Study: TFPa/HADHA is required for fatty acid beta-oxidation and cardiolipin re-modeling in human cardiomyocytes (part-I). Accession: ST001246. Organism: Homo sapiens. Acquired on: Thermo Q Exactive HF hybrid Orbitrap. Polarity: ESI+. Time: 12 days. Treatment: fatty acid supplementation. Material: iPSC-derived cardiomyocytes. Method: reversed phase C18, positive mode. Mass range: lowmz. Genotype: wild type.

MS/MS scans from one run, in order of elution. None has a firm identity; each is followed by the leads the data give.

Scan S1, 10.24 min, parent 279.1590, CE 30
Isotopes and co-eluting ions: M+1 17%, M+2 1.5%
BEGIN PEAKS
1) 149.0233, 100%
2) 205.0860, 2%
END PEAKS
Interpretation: [M+H]+ of C16H22O4; a weak lead is Dibutyl phthalate, CCCCOC(=O)c1ccccc1C(=O)OCCCC or something close to it. Class: Benzene and substituted derivatives. (p = 0.57).
Structure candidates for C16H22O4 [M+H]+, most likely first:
- 0.44 Dibutyl phthalate, CCCCOC(=O)c1ccccc1C(=O)OCCCC
- 0.05 Diisobutyl phthalate, CC(C)COC(=O)c1ccccc1C(=O)OCC(C)C
- 0.04 Octyl hydrogen phthalate, CCCCCCCCOC(=O)c1ccccc1C(=O)O
- 0.47 none of these

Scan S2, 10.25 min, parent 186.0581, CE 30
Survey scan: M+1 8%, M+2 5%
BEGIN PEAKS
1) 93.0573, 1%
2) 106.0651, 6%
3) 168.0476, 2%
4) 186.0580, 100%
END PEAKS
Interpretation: Mass differences fit H2O to 168.0476. Tentative composition C8H12NO2S+. This spectrum alone may not be enough to confirm it. (p = 0.73)

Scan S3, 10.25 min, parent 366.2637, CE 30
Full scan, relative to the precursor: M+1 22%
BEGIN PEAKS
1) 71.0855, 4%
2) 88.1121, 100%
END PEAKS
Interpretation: Tentative composition C21H36NO4+. (p = 0.74)

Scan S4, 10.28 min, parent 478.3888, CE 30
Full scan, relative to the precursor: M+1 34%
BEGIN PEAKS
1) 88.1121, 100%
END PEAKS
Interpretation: The ion is C29H52NO4+. This scan alone may not settle the call. (p = 0.90)

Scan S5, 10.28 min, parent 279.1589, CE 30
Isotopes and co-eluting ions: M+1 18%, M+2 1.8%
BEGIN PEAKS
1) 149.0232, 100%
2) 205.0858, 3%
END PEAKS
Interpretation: [M+H]+ of C16H22O4; a weak lead is Dibutyl phthalate, CCCCOC(=O)c1ccccc1C(=O)OCCCC or something close to it. (p = 0.61).
Structure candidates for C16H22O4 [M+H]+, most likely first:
- 0.44 Dibutyl phthalate, CCCCOC(=O)c1ccccc1C(=O)OCCCC
- 0.07 Diisobutyl phthalate, CC(C)COC(=O)c1ccccc1C(=O)OCC(C)C
- 0.05 Octyl hydrogen phthalate, CCCCCCCCOC(=O)c1ccccc1C(=O)O
- 0.03 Butyl isobutyl phthalate, CCCCOC(=O)c1ccccc1C(=O)OCC(C)C
- 0.41 none of these

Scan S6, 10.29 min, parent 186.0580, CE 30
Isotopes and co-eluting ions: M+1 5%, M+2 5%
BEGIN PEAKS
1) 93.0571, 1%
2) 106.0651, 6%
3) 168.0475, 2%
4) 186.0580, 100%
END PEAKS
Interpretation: Mass differences fit H2O to 168.0475. Tentative composition C8H12NO2S+. This spectrum alone may not be enough to confirm it. (p = 0.73)

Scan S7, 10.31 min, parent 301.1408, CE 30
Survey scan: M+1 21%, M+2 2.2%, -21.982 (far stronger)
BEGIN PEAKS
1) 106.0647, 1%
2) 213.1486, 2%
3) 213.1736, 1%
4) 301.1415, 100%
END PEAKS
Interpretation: Likely formula C16H22O4 ([M+Na]+, ion C16H22NaO4+). Another ion of the same compound would help confirm this. (p = 0.72)

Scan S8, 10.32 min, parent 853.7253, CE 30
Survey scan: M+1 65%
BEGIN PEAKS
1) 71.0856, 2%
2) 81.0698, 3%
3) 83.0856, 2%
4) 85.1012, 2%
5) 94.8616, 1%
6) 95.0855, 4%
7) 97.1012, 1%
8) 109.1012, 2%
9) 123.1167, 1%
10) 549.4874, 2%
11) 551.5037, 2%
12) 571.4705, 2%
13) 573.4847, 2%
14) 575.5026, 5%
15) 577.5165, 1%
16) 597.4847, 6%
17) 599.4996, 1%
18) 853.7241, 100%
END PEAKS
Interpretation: Fragment formulas: 597.4847 C37H66NaO4+, 575.5026 C37H67O4+, 95.0855 C7H11+, 81.0698 C6H9+. Tentative composition C53H98NaO6+.

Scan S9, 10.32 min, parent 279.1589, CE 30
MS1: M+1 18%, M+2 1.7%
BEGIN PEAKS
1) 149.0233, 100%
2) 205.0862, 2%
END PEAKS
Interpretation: Likely formula C16H22O4 ([M+H]+, ion C16H23O4+). Class: Benzene and substituted derivatives. (p = 0.77).
Structure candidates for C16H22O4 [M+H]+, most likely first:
- 0.44 Dibutyl phthalate, CCCCOC(=O)c1ccccc1C(=O)OCCCC
- 0.10 Diisobutyl phthalate, CC(C)COC(=O)c1ccccc1C(=O)OCC(C)C
- 0.07 Octyl hydrogen phthalate, CCCCCCCCOC(=O)c1ccccc1C(=O)O
- 0.39 none of these

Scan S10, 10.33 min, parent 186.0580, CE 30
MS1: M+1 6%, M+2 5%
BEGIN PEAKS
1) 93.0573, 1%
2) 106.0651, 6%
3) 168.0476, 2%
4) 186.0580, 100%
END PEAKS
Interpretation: Mass differences fit H2O to 168.0476. Tentative composition C8H12NO2S+. This spectrum alone may not be enough to confirm it. (p = 0.73)

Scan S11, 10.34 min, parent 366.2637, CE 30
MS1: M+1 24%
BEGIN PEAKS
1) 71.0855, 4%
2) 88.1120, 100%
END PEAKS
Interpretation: Tentative composition C21H36NO4+. (p = 0.74)

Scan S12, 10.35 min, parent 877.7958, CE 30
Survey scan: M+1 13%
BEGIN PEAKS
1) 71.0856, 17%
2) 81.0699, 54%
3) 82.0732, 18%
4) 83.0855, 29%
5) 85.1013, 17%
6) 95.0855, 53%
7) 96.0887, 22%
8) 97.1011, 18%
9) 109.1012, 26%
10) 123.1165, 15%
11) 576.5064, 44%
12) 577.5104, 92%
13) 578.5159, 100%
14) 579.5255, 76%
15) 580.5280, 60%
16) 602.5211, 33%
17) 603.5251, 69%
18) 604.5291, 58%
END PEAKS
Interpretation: Fragments with one fitting formula: 123.1165 C9H15+, 109.1012 C8H13+, 97.1011 C7H13+, 95.0855 C7H11+, 85.1013 C6H13+, 83.0855 C6H11+, 81.0699 C6H9+, 71.0856 C5H11+.

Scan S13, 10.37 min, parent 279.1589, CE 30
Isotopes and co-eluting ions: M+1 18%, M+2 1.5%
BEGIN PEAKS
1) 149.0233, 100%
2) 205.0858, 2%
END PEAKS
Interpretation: [M+H]+ of C16H22O4; a weak lead is Dibutyl phthalate, CCCCOC(=O)c1ccccc1C(=O)OCCCC or something close to it. Class: Benzene and substituted derivatives. (p = 0.57).
Structure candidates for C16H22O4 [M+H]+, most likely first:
- 0.44 Dibutyl phthalate, CCCCOC(=O)c1ccccc1C(=O)OCCCC
- 0.06 Diisobutyl phthalate, CC(C)COC(=O)c1ccccc1C(=O)OCC(C)C
- 0.05 Octyl hydrogen phthalate, CCCCCCCCOC(=O)c1ccccc1C(=O)O
- 0.45 none of these

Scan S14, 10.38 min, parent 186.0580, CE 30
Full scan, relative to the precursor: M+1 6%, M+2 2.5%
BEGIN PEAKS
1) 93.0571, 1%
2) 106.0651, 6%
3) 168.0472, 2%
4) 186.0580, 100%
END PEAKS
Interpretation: Mass differences fit H2O to 168.0472. Tentative composition C8H12NO2S+. This spectrum alone may not be enough to confirm it. (p = 0.66)

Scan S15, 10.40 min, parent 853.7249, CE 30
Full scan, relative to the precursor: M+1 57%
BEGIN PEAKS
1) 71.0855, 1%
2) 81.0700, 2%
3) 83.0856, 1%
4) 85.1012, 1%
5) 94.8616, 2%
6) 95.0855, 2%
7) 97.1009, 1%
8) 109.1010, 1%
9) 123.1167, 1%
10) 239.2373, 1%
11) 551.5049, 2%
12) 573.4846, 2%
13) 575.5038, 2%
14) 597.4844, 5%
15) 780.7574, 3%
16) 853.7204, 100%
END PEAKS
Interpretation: Fragment formulas: 597.4844 C37H66NaO4+, 575.5038 C37H67O4+, 573.4846 C35H66NaO4+, 123.1167 C9H15+, 95.0855 C7H11+, 81.0700 C6H9+. Likely formula C53H98O6 ([M+Na]+, ion C53H98NaO6+). Class: Glycerolipids. (p = 0.86)

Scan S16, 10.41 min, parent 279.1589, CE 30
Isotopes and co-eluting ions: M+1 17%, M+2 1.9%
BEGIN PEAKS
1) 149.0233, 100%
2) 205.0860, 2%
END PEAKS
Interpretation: [M+H]+ of C16H22O4; a weak lead is Dibutyl phthalate, CCCCOC(=O)c1ccccc1C(=O)OCCCC or something close to it. (p = 0.57).
Structure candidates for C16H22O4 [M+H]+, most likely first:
- 0.44 Dibutyl phthalate, CCCCOC(=O)c1ccccc1C(=O)OCCCC
- 0.06 Diisobutyl phthalate, CC(C)COC(=O)c1ccccc1C(=O)OCC(C)C
- 0.05 Octyl hydrogen phthalate, CCCCCCCCOC(=O)c1ccccc1C(=O)O
- 0.45 none of these

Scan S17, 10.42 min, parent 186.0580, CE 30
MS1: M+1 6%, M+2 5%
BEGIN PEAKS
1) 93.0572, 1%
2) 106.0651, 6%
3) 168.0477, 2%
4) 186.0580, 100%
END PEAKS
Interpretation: Mass differences fit H2O to 168.0477. Tentative composition C8H12NO2S+. This spectrum alone may not be enough to confirm it. (p = 0.74)

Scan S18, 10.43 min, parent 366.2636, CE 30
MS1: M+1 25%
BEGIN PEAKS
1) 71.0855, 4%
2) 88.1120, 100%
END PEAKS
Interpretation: Assigned ions: 88.1120 C5H14N+, 71.0855 C5H11+. Tentative composition C21H36NO4+. (p = 0.64)

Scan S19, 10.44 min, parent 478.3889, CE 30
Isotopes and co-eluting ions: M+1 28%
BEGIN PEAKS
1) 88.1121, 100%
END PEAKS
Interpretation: The ion is C29H52NO4+. Class: Steroids and steroid derivatives. This scan alone may not settle the call. (p = 0.91)

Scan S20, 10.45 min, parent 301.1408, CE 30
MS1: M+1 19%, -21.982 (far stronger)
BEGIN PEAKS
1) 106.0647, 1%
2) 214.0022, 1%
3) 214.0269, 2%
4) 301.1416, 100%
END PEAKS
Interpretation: The ion is C16H22NaO4+. Another ion of the same compound would help confirm this.

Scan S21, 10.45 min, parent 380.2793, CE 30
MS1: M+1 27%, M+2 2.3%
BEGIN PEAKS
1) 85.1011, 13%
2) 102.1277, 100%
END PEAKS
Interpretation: Peaks explained: 102.1277 C6H16N+, 85.1011 C6H13+. Tentative composition C22H38NO4+. (p = 0.69)

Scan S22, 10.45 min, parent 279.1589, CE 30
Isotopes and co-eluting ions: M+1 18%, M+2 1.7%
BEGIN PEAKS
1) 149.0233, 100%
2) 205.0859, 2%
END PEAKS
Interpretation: [M+H]+ of C16H22O4; a weak lead is Dibutyl phthalate, CCCCOC(=O)c1ccccc1C(=O)OCCCC or something close to it. (p = 0.57).
Structure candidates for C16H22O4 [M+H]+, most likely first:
- 0.44 Dibutyl phthalate, CCCCOC(=O)c1ccccc1C(=O)OCCCC
- 0.07 Diisobutyl phthalate, CC(C)COC(=O)c1ccccc1C(=O)OCC(C)C
- 0.06 Octyl hydrogen phthalate, CCCCCCCCOC(=O)c1ccccc1C(=O)O
- 0.43 none of these

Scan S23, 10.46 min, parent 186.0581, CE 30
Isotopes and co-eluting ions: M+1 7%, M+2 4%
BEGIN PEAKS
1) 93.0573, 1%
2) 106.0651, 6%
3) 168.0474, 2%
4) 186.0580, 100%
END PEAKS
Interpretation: Mass differences fit H2O to 168.0474. Tentative composition C8H12NO2S+. This spectrum alone may not be enough to confirm it. (p = 0.73)

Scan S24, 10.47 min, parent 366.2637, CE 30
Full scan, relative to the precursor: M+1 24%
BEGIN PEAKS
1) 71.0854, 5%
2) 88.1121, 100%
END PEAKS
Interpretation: Tentative composition C21H36NO4+. (p = 0.76)

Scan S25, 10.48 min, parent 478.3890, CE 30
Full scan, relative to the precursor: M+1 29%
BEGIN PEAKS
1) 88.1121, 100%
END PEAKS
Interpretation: The ion is C29H52NO4+. Class: Steroids and steroid derivatives. This scan alone may not settle the call. (p = 0.91)
